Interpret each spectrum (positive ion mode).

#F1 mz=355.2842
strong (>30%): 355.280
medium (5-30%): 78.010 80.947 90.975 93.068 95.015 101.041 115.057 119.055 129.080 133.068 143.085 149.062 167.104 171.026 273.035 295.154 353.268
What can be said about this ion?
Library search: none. No formula scored well. Low-mass fragments fit 143.085 C11H11+. Retention time: 6.7 min.

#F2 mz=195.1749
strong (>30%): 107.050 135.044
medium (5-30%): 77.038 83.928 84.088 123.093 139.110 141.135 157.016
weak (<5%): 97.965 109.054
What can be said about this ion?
Ion C13H23O+, likely [M+H]+ of C13H22O; structure open. Some main peaks are unassigned, so the spectrum may be mixed. Retention time: 6.2 min.

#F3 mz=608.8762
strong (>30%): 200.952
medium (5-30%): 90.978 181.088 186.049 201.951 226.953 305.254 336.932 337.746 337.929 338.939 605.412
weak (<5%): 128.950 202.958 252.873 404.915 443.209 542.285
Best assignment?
Likely inorganic or metal-containing ion. Estimated probability 0.80. Retention time: 6.8 min.

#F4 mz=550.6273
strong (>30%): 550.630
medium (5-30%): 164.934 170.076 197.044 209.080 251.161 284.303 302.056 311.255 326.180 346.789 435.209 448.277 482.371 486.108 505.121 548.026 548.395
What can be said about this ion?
Ion formula probably C38H80N+. A better scan would help confirm this. Some main peaks are unassigned, so the spectrum may be mixed. Retention time: 6.7 min.

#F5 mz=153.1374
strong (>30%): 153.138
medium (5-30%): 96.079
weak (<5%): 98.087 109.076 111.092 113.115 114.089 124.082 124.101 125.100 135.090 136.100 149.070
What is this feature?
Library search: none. No formula scored well. Low-mass fragments fit 111.092 C6H11N2+, 109.076 C6H9N2+. Retention time: 6.9 min.

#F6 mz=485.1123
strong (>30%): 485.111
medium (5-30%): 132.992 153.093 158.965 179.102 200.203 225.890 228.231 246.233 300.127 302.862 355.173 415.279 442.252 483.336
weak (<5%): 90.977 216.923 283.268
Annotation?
Ion formula probably C23H21F3N2NaO3S+. This ion alone may not settle the call. Retention time: 6.8 min.

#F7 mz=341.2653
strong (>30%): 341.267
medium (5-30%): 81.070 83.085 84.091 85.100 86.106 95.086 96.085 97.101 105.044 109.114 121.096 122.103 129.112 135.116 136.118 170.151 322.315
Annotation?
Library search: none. No formula scored well. Low-mass fragments fit 135.116 C10H15+, 121.096 C4H13N2O2+, 105.044 C6H5N2+, 97.101 C7H13+, 95.086 C7H11+, 83.085 C6H11+, 81.070 C6H9+. Retention time: 6.6 min.

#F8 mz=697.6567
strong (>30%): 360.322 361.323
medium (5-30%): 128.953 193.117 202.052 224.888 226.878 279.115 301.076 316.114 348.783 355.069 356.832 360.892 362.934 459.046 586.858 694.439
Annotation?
Composition C44H86N2NaO2+; not identified further. A better scan would help confirm this. Estimated probability 0.92. Retention time: 6.5 min.
Peak assignments: 360.322 = C22H43NNaO+

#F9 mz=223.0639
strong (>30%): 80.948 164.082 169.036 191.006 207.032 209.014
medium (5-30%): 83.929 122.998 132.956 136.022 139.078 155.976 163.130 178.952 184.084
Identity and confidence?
Likely siloxane background ion. A better scan would help confirm this. Estimated probability 0.93. Retention time: 6.5 min.

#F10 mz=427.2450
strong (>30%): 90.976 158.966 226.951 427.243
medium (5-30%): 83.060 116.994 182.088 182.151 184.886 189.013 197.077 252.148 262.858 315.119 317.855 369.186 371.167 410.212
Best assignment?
Ion formula probably C24H36NaO5+. A better scan would help confirm this. Some main peaks are unassigned, so the spectrum may be mixed. Retention time: 6.9 min.

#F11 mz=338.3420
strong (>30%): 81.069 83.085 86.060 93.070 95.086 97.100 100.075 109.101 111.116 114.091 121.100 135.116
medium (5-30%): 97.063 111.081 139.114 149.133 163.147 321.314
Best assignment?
Tentatively the lipid FA 22:1 amide (C22H43NO, [M+H]+). Estimated probability 0.65. Retention time: 6.4 min.
Peak assignments: 83.085 = C6H11+ | 86.060 = C4H8NO+ | 93.070 = C7H9+ | 95.086 = C7H11+ | 97.100 = C7H13+ | 100.075 = C5H10NO+ | 109.101 = C8H13+ | 111.081 = C7H11O+ | 111.116 = C8H15+ | 114.091 = C6H12NO+ | 135.116 = C10H15+ | 163.147 = C12H19+ | 321.314 = C22H41O+ loss of NH3

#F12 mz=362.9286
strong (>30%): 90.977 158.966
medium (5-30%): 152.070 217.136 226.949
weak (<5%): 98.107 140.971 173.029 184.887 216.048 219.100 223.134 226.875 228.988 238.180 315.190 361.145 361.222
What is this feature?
Likely inorganic or metal-containing ion. Estimated probability 0.80. Retention time: 6.9 min.

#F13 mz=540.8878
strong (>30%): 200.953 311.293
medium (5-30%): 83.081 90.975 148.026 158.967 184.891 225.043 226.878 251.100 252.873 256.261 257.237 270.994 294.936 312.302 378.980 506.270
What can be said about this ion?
Likely inorganic or metal-containing ion. A better scan would help confirm this. Estimated probability 0.64. Retention time: 6.8 min.

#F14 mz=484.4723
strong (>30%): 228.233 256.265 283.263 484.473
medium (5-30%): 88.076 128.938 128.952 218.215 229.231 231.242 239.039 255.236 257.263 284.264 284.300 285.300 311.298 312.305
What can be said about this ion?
Ion formula probably C30H62NO3+. Estimated probability 0.89. Retention time: 6.6 min.
Peak assignments: 88.076 = C4H10NO+ | 228.233 = C14H30NO+ | 283.263 = C18H35O2+ | 484.473 = precursor

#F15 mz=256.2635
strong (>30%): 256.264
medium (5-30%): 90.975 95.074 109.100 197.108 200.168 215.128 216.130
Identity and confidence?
Composition C16H34NO+; not identified further. A better scan would help confirm this. Retention time: 6.9 min.

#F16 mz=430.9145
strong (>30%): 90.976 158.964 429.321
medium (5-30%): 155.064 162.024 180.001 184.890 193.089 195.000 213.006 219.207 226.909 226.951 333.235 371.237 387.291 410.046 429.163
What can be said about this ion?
Likely inorganic or metal-containing ion. Estimated probability 0.80. Retention time: 6.8 min.

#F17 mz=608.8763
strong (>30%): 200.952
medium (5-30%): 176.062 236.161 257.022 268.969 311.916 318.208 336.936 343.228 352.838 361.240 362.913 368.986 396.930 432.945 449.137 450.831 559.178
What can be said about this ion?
Likely inorganic or metal-containing ion. A better scan would help confirm this. Estimated probability 0.77. Retention time: 6.3 min.

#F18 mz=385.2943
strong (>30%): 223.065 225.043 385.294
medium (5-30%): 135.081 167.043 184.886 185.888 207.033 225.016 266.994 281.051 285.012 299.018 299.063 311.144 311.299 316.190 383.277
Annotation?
Likely siloxane background ion. Estimated probability 0.95. Retention time: 6.5 min.

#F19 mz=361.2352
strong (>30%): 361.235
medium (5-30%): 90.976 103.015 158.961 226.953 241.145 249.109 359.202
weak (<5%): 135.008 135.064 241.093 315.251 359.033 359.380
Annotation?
Ion formula probably C20H34NaO4+. A better scan would help confirm this. Retention time: 6.4 min.

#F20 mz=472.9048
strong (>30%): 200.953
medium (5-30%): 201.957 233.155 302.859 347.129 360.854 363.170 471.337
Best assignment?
Likely inorganic or metal-containing ion. Estimated probability 0.65. Retention time: 6.7 min.

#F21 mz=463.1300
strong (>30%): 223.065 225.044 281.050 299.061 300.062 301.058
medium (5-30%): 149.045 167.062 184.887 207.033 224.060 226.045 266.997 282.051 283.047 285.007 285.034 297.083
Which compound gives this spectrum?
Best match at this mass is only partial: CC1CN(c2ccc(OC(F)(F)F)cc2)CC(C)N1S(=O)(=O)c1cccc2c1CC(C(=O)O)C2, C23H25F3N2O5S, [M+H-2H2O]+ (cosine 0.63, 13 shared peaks). No formula scored well. Retention time: 6.8 min.

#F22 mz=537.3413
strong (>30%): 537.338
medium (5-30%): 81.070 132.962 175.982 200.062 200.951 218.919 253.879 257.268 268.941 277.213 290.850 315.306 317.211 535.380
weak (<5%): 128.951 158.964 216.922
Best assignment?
Ion formula probably C28H50NaO8+. A better scan would help confirm this. Retention time: 6.4 min.

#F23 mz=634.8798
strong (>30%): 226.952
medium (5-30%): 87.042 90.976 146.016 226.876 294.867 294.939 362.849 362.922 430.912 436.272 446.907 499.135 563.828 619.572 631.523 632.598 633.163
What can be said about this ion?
Likely inorganic or metal-containing ion. Estimated probability 0.65. Retention time: 6.9 min.

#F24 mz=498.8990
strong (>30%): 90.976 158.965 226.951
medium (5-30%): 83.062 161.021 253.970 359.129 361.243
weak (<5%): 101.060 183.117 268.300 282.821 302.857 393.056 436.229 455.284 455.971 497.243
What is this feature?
Likely salt cluster ion: C7H3O10F6Na6+. Estimated probability 0.96. Retention time: 6.9 min.

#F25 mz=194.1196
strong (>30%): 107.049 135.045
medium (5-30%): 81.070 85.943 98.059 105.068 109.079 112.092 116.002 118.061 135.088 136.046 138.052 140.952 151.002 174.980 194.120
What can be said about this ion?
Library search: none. No formula scored well. Neutral losses: C3H9N to 135.045. Low-mass fragments fit 107.049 C7H7O+, 81.070 C6H9+. Retention time: 6.1 min.

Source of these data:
MS platform: maXis
Run type: blank
Method: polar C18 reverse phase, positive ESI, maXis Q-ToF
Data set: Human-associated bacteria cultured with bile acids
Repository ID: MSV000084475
